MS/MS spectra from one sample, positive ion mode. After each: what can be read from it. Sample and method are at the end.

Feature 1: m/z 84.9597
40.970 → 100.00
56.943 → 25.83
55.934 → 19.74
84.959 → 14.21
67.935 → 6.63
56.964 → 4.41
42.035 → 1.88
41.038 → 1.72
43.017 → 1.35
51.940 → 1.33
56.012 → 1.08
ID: Likely inorganic or metal-containing ion. Estimated probability 0.80.

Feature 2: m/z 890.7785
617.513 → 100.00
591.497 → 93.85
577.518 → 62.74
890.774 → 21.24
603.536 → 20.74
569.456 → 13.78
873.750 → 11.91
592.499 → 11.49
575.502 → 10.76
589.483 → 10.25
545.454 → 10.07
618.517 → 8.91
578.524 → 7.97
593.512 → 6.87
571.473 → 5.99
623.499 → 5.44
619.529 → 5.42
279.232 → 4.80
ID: Tentative composition C55H104NO7+.
Annotated peaks: 890.774 C55H104NO7+ precursor; 873.750 C55H101O7+ (loss of NH3); 619.529 C39H71O5+; 617.513 C39H69O5+; 603.536 C39H71O4+; 593.512 C37H69O5+; 591.497 C37H67O5+; 589.483 C37H65O5+; 577.518 C37H69O4+; 575.502 C37H67O4+; 545.454 C35H61O4+; 279.232 C18H31O2+

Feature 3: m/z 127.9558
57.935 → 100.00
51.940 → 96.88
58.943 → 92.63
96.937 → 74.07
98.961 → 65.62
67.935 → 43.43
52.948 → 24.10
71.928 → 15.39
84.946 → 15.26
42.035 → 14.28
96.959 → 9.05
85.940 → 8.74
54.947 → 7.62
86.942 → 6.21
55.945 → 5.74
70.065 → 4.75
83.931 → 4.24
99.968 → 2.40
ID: Likely inorganic or metal-containing ion. Estimated probability 0.80.

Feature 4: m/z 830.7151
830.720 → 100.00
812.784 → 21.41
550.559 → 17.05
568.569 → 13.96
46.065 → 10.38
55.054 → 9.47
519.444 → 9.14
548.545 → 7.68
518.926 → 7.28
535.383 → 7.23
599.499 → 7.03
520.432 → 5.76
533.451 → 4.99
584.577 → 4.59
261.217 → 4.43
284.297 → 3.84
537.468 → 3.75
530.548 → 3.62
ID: Small ions: 55.054 C4H7+, 46.065 C2H8N+. No confident formula. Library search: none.

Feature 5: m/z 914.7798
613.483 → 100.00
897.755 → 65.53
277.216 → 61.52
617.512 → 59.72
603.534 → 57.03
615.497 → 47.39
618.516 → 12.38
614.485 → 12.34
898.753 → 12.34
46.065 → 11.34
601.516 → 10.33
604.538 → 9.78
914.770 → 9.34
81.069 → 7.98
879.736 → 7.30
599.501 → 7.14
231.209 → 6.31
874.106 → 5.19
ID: C57H104NO7+; most likely C57H100O7 as [M+NH4]+. No structure assigned. Estimated probability 0.90.
Annotated peaks: 914.770 C57H104NO7+ precursor; 897.755 C57H101O7+ (loss of NH3); 617.512 C39H69O5+; 615.497 C39H67O5+; 613.483 C39H65O5+; 603.534 C39H71O4+; 601.516 C39H69O4+; 599.501 C39H67O4+; 277.216 C18H29O2+; 81.069 C6H9+

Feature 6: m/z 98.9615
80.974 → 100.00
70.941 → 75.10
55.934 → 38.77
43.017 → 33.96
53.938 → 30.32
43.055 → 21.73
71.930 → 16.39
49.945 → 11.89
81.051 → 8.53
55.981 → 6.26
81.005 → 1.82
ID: Likely inorganic or metal-containing ion. Estimated probability 0.80.

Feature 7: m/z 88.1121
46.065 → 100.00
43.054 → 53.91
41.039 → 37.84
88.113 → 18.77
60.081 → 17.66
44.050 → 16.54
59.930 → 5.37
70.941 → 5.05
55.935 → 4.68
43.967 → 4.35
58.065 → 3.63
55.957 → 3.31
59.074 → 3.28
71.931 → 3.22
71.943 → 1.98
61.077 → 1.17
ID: C5H14N+; most likely C5H13N as [M+H]+. No structure assigned. Estimated probability 0.89.
Annotated peaks: 88.113 C5H14N+ precursor; 60.081 C3H10N+ (loss of C2H4); 46.065 C2H8N+ (loss of C3H6); 44.050 C2H6N+ (loss of C3H8); 43.054 C3H7+ (loss of C2H7N); 41.039 C3H5+ (loss of C2H9N)
Ranked candidates for C5H13N [M+H]+: N-ethylpropan-1-amine, CCCNCC: 0.16; N,N-dimethylpropan-1-amine, CCCN(C)C: 0.08; N-ethylpropan-2-amine, CCNC(C)C: 0.04; methanidyl-methyl-propan-2-ylazanium, [CH2-][NH+](C)C(C)C: 0.03; other: 0.69

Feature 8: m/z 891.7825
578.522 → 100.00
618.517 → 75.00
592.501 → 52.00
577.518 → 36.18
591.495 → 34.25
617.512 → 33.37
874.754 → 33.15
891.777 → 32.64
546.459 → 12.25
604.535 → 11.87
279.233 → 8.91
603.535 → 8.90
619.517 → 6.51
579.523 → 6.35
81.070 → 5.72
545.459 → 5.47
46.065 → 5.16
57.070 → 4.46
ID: Mass differences fit NH3 to 874.754. Small ions: 81.070 C6H9+, 46.065 C2H8N+. No confident formula. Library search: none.

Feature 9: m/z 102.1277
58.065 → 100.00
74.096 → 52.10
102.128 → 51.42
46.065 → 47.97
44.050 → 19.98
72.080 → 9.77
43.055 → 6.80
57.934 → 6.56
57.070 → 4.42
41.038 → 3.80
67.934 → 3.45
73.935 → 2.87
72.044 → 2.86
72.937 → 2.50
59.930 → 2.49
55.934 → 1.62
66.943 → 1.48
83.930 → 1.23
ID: [M+H]+ of C6H15N, probably Triethylamine, CCN(CC)CC. Estimated probability 0.80.
Annotated peaks: 102.128 C6H16N+ precursor; 74.096 C4H12N+ (loss of C2H4); 72.080 C4H10N+ (loss of C2H6); 58.065 C3H8N+ (loss of C3H8); 57.070 C4H9+ (loss of C2H7N); 46.065 C2H8N+ (loss of C4H8); 44.050 C2H6N+ (loss of C4H10); 43.055 C3H7+ (loss of C3H9N)
Ranked candidates for C6H15N [M+H]+: Triethylamine, CCN(CC)CC: 0.80; other: 0.20

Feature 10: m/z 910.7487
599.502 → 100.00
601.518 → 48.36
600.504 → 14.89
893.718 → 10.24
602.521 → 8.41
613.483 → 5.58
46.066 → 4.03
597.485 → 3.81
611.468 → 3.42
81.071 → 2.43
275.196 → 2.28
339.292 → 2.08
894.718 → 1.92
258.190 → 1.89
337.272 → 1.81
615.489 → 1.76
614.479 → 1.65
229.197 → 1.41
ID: Tentative composition C57H100NO7+.
Annotated peaks: 893.718 C57H97O7+ (loss of NH3); 613.483 C39H65O5+; 601.518 C39H69O4+; 599.502 C39H67O4+

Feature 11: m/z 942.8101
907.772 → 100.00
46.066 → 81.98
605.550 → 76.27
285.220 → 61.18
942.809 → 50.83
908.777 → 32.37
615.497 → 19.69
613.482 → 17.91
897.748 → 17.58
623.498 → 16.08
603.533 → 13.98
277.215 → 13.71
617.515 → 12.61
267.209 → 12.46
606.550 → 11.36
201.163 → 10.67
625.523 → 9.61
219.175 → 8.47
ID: Mass differences fit H2O + NH3 to 907.772, C2H7N to 897.748. Small ions: 46.066 C2H8N+. No confident formula. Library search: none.

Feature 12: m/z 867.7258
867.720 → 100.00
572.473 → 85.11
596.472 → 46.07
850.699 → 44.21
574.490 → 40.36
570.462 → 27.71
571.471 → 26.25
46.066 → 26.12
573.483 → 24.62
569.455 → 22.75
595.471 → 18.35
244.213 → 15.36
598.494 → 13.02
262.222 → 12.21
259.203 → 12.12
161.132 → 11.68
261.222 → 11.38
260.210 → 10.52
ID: Composition C55H96NO6+; not identified further. The selected precursor is its M+1 isotope peak.

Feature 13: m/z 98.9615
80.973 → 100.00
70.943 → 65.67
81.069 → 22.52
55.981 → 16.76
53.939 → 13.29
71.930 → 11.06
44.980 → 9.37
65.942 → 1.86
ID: Likely inorganic or metal-containing ion. Estimated probability 0.80.

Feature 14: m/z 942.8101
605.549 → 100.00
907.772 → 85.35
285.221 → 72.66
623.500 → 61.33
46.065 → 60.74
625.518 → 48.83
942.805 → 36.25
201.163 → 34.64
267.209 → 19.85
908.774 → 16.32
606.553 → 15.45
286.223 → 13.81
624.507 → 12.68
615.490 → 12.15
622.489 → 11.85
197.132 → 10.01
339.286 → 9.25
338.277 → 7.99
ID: Mass differences fit H2O + NH3 to 907.772. Small ions: 46.065 C2H8N+. No confident formula. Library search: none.

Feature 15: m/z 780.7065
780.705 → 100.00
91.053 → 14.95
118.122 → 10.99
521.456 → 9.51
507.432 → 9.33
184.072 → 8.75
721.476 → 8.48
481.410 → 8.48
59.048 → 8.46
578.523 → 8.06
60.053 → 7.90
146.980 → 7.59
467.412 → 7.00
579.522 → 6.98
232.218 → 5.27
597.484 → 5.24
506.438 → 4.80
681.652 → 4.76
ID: Small ions: 118.122 C6H16NO+, 59.048 C3H7O+. No confident formula. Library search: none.

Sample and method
Organism or sample type: Homo sapiens
MS platform: 6545 Q-TOF LC/MS
Dose: 30 uL injection
Title: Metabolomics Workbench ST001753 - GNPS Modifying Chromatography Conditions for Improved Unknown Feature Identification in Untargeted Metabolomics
